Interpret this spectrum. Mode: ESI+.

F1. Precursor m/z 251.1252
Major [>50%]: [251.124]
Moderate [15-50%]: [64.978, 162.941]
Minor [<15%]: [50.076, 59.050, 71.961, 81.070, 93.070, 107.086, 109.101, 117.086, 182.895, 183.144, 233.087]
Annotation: By mass alone: 109.101 C8H13+, 107.086 C8H11+, 81.070 C6H9+, 59.050 C3H7O+. No confident formula. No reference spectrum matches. tR 29.6 min.

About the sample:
Mass spectrometer: Q Exactive Plus
Study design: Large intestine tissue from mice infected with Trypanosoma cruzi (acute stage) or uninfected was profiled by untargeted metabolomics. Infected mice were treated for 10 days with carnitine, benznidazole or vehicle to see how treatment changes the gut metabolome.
Run type: blank
Method: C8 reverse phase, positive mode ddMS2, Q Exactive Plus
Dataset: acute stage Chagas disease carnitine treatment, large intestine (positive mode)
